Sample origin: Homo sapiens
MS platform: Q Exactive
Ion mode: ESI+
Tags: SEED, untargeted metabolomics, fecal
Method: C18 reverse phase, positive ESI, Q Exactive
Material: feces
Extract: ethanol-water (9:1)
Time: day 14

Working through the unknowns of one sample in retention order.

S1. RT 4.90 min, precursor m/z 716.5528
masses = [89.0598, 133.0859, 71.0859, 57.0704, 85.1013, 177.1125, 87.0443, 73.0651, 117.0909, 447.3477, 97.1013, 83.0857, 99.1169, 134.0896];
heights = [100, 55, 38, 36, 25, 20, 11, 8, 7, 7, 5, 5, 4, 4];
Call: [M+NH4]+ of C36H74O12; a weak lead is CCCCCCCCCCCCCCOCCOCCOCCOCCOCCOCCOCCOCCOCCOCCOCCO or something close to it. Likely class: Organooxygen compounds.
Candidates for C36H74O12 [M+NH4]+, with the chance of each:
  CCCCCCCCCCCCCCOCCOCCOCCOCCOCCOCCOCCOCCOCCOCCOCCO 0.57
  none of these 0.43

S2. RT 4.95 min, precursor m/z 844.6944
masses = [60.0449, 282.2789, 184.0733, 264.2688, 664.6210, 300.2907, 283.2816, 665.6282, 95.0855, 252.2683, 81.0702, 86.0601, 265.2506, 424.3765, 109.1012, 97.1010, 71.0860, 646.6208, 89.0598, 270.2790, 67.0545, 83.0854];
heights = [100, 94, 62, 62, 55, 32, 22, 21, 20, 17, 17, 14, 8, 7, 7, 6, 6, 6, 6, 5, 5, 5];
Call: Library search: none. Formula: undetermined. Fragments with one fitting formula: 109.1012 C8H13+, 95.0855 C7H11+, 86.0601 C4H8NO+, 81.0702 C6H9+, 60.0449 C2H6NO+.

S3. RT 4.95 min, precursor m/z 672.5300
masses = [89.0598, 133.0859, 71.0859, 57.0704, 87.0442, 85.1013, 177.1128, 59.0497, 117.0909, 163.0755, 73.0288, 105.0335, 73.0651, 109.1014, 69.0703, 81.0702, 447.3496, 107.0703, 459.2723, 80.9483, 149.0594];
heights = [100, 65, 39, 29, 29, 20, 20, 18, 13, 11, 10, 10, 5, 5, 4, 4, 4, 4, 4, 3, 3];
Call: [M+NH4]+ of C34H70O11; a weak lead is CCCCCCCCCCCCCCOCCOCCOCCOCCOCCOCCOCCOCCOCCOCCO or something close to it.
Candidates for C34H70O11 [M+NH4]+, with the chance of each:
  CCCCCCCCCCCCCCOCCOCCOCCOCCOCCOCCOCCOCCOCCOCCO 0.58
  none of these 0.42

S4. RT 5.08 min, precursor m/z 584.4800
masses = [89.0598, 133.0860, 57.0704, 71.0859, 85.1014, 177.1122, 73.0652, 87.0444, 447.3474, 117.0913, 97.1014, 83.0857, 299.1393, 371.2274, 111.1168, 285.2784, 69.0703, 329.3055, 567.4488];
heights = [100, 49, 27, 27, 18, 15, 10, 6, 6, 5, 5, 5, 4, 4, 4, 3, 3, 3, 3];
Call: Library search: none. Formula: undetermined. Fragments with one fitting formula: 89.0598 C4H9O2+, 85.1014 C6H13+, 73.0652 C4H9O+, 71.0859 C5H11+, 57.0704 C4H9+.

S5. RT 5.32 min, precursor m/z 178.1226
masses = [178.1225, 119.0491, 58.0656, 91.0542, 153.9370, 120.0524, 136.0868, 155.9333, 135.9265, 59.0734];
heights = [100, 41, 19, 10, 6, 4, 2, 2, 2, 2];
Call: Ion formula C11H16NO+; adduct and structure open. A better scan would help confirm this.
Candidates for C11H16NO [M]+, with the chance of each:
  (2-formylphenyl)methyl-trimethylazanium, C[N+](C)(C)Cc1ccccc1C=O 0.07
  (3-formylphenyl)methyl-trimethylazanium, C[N+](C)(C)Cc1cccc(C=O)c1 0.04
  none of these 0.89

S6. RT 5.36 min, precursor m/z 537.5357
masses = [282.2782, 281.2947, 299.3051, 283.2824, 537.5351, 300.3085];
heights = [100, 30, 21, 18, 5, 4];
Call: [M+H]+ of C34H68N2O2; a weak lead is N-[2-(hexadecanoylamino)ethyl]hexadecanamide, CCCCCCCCCCCCCCCC(=O)NCCNC(=O)CCCCCCCCCCCCCCC or something close to it. Likely class: Fatty Acyls.
Candidates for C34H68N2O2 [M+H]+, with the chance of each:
  N-[2-(hexadecanoylamino)ethyl]hexadecanamide, CCCCCCCCCCCCCCCC(=O)NCCNC(=O)CCCCCCCCCCCCCCC 0.68
  none of these 0.32

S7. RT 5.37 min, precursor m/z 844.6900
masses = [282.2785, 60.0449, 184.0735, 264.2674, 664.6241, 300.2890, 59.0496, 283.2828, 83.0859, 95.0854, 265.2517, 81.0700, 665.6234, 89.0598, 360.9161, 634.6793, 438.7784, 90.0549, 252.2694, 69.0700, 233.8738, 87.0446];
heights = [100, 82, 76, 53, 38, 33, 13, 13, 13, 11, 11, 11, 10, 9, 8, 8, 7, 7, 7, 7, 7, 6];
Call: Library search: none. Formula: undetermined. Mass differences fit C6H12O6 to 664.6241. Fragments with one fitting formula: 95.0854 C7H11+, 83.0859 C6H11+, 81.0700 C6H9+, 60.0449 C2H6NO+, 59.0496 C3H7O+.

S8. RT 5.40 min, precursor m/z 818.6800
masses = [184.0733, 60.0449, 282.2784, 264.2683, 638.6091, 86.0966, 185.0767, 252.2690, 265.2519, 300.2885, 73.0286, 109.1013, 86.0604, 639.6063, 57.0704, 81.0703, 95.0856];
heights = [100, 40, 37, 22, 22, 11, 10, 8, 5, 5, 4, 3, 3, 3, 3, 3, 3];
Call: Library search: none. Formula: undetermined. Fragments with one fitting formula: 86.0966 C5H12N+, 60.0449 C2H6NO+.
